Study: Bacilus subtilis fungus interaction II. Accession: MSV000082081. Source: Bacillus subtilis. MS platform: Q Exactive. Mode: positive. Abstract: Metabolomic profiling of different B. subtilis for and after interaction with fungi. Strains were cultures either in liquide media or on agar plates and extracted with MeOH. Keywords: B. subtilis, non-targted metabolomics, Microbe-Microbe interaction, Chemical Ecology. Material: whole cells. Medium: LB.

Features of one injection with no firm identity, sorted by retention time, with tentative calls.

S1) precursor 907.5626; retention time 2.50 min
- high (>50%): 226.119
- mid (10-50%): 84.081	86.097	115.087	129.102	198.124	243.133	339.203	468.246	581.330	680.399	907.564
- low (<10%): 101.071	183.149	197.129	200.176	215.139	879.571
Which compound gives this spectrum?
C43H75N10O11+; most likely C43H74N10O11 as [M+H]+. No structure assigned. Class: Carboxylic acids and derivatives. Estimated probability 0.79.
Peaks:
907.564 = C43H75N10O11+ precursor
879.571 = C42H75N10O10+ (CO lost)
226.119 = C10H16N3O3+
215.139 = C10H19N2O3+
200.176 = C10H22N3O+
198.124 = C9H16N3O2+
197.129 = C10H17N2O2+
183.149 = C10H19N2O+
129.102 = C6H13N2O+
115.087 = C5H11N2O+
101.071 = C4H9N2O+
86.097 = C5H12N+
84.081 = C5H10N+

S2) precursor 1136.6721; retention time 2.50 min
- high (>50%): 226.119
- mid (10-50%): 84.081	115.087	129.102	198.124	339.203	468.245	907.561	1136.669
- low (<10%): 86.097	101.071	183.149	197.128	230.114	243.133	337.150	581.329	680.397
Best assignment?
By mass alone: 115.087 C5H11N2O+, 101.071 C4H9N2O+, 86.097 C5H12N+, 84.081 C5H10N+. No confident formula. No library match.

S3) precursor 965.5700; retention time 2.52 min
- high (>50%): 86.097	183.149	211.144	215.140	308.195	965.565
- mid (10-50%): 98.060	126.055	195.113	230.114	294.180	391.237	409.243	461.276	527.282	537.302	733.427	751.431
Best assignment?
Tentative composition C45H77N10O13+. Estimated probability 0.51.
Peaks:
965.565 = C45H77N10O13+ precursor
215.140 = C10H19N2O3+
211.144 = C11H19N2O2+
195.113 = C10H15N2O2+
183.149 = C10H19N2O+
126.055 = C6H8NO2+
98.060 = C5H8NO+
86.097 = C5H12N+

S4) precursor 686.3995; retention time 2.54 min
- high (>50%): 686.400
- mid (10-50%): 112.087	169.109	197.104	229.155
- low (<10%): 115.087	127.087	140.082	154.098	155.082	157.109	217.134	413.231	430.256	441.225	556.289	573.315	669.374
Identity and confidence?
[M+H]+ of C33H51N9O7; a weak lead is CCC(C)C(NC(=O)C1CCCN1C(=O)C(Cc1ccccc1)NC(=O)C1CCCN1C(=O)CNC(=O)C(N)CCCNC(=N)N)C(=O)O or something close to it. Class: Polypeptides. Estimated probability 0.69.
Chance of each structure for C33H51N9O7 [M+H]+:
CCC(C)C(NC(=O)C1CCCN1C(=O)C(Cc1ccccc1)NC(=O)C1CCCN1C(=O)CNC(=O)C(N)CCCNC(=N)N)C(=O)O 0.69
not listed 0.31
Peaks:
686.400 = C33H52N9O7+ precursor
669.374 = C33H49N8O7+ (NH3 lost)
556.289 = C27H38N7O6+ (C6H14N2O lost)
229.155 = C11H21N2O3+
217.134 = C13H17N2O+
197.104 = C8H13N4O2+
169.109 = C7H13N4O+
157.109 = C6H13N4O+
155.082 = C7H11N2O2+
154.098 = C7H12N3O+
140.082 = C6H10N3O+
127.087 = C6H11N2O+
115.087 = C5H11N2O+
112.087 = C5H10N3+

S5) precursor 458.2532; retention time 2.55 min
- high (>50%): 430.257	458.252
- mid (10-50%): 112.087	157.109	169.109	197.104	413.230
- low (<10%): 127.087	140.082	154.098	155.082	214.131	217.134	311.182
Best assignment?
Tentative composition C22H32N7O4+. Estimated probability 0.80.
Chance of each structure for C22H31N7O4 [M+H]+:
N=C(N)NCCCC1NC(=O)CNC(=O)C2CCCN2C(=O)C(Cc2ccccc2)NC1=O (in silico) 0.08
N=C(N)NCCCC1NC(=O)C(Cc2ccccc2)NC(=O)C2CCCN2C(=O)CNC1=O (in silico) 0.04
not listed 0.88
Peaks:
458.252 = C22H32N7O4+ precursor
430.257 = C21H32N7O3+ (CO lost)
413.230 = C21H29N6O3+ (CH3NO lost)
311.182 = C13H23N6O3+ (C9H9NO lost)
217.134 = C13H17N2O+
197.104 = C8H13N4O2+
169.109 = C7H13N4O+
157.109 = C6H13N4O+
155.082 = C7H11N2O2+
154.098 = C7H12N3O+
140.082 = C6H10N3O+
127.087 = C6H11N2O+
112.087 = C5H10N3+

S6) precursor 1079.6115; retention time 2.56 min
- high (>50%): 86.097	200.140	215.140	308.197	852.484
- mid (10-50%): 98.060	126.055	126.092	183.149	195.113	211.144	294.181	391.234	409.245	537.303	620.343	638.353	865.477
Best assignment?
[M+H]+ of C49H82N12O15; a weak lead is CCC(C)C(NC(=O)C(N)CC(N)=O)C(=O)N1CCCC1C(=O)N1CCCC1C(=O)NC(CC(C)C)C(=O)NC(C(=O)NC(CCC(N)=O)C(=O)NC(C(=O)N1CCCC1C(=O)NC(C(=O)O)C(C)C)C(C)O)C(C)O or something close to it. Estimated probability 0.51.
Chance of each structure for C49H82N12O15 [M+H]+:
CCC(C)C(NC(=O)C(N)CC(N)=O)C(=O)N1CCCC1C(=O)N1CCCC1C(=O)NC(CC(C)C)C(=O)NC(C(=O)NC(CCC(N)=O)C(=O)NC(C(=O)N1CCCC1C(=O)NC(C(=O)O)C(C)C)C(C)O)C(C)O 0.29
not listed 0.71
Peaks:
294.181 = C15H24N3O3+
215.140 = C10H19N2O3+
211.144 = C11H19N2O2+
200.140 = C9H18N3O2+
195.113 = C10H15N2O2+
183.149 = C10H19N2O+
126.092 = C7H12NO+
126.055 = C6H8NO2+
98.060 = C5H8NO+
86.097 = C5H12N+

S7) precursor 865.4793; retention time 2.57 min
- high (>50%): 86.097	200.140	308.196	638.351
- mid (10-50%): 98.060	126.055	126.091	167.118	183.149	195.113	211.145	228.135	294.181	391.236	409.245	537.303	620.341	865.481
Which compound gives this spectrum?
By mass alone: 86.097 C5H12N+. No confident formula. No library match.

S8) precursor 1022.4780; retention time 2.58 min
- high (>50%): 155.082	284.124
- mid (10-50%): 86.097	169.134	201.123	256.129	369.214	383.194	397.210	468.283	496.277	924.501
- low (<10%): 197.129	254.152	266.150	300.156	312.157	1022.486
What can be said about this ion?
Neutral losses: H3PO4 to 924.501. By mass alone: 86.097 C5H12N+. No confident formula. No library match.

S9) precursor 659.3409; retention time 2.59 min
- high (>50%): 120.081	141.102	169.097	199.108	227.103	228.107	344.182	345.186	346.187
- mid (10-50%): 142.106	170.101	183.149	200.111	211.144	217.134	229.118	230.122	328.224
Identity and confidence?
[M+H]+ of C32H46N6O9; a weak lead is CC(NC(=O)C(N)C(C)C)C(=O)N1CCCC1C(=O)NC(Cc1ccccc1)C(=O)N1CCCC1C(=O)NC(CCC(=O)O)C(=O)O or something close to it. Estimated probability 0.50.
Peaks:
344.182 = C15H26N3O6+
328.224 = C16H30N3O4+
229.118 = C10H17N2O4+
217.134 = C13H17N2O+
211.144 = C11H19N2O2+
199.108 = C9H15N2O3+
183.149 = C10H19N2O+
169.097 = C8H13N2O2+
141.102 = C7H13N2O+
120.081 = C8H10N+

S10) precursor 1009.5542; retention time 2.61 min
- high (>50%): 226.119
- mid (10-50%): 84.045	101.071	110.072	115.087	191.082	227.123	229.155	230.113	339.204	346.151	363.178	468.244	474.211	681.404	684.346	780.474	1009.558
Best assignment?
By mass alone: 115.087 C5H11N2O+, 101.071 C4H9N2O+, 84.045 C4H6NO+. No confident formula. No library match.

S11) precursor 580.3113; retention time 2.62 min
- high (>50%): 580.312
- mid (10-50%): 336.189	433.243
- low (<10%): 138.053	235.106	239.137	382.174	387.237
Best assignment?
[M+Na]+ of C29H43N5O6; probably CC(C)C(N)C(=O)NC(C(=O)N1CCCC1C(=O)N1CCCC1C(=O)NC(Cc1ccccc1)C(=O)O)C(C)C or a near isomer. Class: Polypeptides. Estimated probability 0.78.
Chance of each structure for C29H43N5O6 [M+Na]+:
CC(C)C(N)C(=O)NC(C(=O)N1CCCC1C(=O)N1CCCC1C(=O)NC(Cc1ccccc1)C(=O)O)C(C)C 0.78
not listed 0.22
Peaks:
580.312 = C29H43N5NaO6+ precursor
235.106 = C10H16N2NaO3+
138.053 = C5H9NNaO2+

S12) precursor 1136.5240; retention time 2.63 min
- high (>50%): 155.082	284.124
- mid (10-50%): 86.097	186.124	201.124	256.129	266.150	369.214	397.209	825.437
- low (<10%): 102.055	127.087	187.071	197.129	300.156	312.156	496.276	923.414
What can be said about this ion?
By mass alone: 102.055 C4H8NO2+, 86.097 C5H12N+. No confident formula. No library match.

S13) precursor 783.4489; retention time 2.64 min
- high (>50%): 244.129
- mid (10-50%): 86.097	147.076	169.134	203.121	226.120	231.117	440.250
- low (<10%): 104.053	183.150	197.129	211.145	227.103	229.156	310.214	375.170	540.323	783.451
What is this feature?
C36H63N8O9S+; most likely C36H62N8O9S as [M+H]+. No structure assigned. Estimated probability 0.72.
Peaks:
783.451 = C36H63N8O9S+ precursor
226.120 = C10H16N3O3+
203.121 = C9H19N2OS+
183.150 = C10H19N2O+
169.134 = C9H17N2O+
147.076 = C5H11N2O3+
104.053 = C4H10NS+
86.097 = C5H12N+

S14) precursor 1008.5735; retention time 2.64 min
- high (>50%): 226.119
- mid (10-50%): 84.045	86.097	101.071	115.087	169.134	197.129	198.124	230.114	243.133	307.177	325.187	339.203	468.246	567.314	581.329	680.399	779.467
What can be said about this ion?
[M+H]+ of C46H77N11O14; a weak lead is CCC(C)C(NC(=O)C(CCC(=O)O)NC(=O)C(CC(C)C)NC(=O)C(CCC(N)=O)NC(=O)C1CCCN1C(=O)C(N)C(C)C)C(=O)NC(C(=O)N1CCCC1C(=O)NC(CC(N)=O)C(=O)O)C(C)C or something close to it. Estimated probability 0.52.
Chance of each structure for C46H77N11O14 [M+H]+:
CCC(C)C(NC(=O)C(CCC(=O)O)NC(=O)C(CC(C)C)NC(=O)C(CCC(N)=O)NC(=O)C1CCCN1C(=O)C(N)C(C)C)C(=O)NC(C(=O)N1CCCC1C(=O)NC(CC(N)=O)C(=O)O)C(C)C 0.24
not listed 0.76
Peaks:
226.119 = C10H16N3O3+
198.124 = C9H16N3O2+
197.129 = C10H17N2O2+
169.134 = C9H17N2O+
115.087 = C5H11N2O+
101.071 = C4H9N2O+
86.097 = C5H12N+
84.045 = C4H6NO+

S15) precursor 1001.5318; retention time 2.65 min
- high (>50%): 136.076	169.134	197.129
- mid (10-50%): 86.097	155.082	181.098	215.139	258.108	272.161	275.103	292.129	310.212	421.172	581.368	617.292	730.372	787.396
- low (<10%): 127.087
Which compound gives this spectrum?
[M+H]+ of C47H72N10O14; probably CC(C)CC(NC(=O)C(NC(=O)C1CCCN1C(=O)C(CCC(=O)O)NC(=O)C(CCC(N)=O)NC(=O)C(N)Cc1ccc(O)cc1)C(C)C)C(=O)NCC(=O)N1CCCC1C(=O)NC(C(=O)O)C(C)C or a near isomer. Estimated probability 0.71.
Chance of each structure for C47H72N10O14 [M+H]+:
CC(C)CC(NC(=O)C(NC(=O)C1CCCN1C(=O)C(CCC(=O)O)NC(=O)C(CCC(N)=O)NC(=O)C(N)Cc1ccc(O)cc1)C(C)C)C(=O)NCC(=O)N1CCCC1C(=O)NC(C(=O)O)C(C)C 0.71
not listed 0.29
Peaks:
258.108 = C10H16N3O5+
215.139 = C10H19N2O3+
197.129 = C10H17N2O2+
181.098 = C9H13N2O2+
169.134 = C9H17N2O+
155.082 = C7H11N2O2+
136.076 = C8H10NO+
127.087 = C6H11N2O+
86.097 = C5H12N+
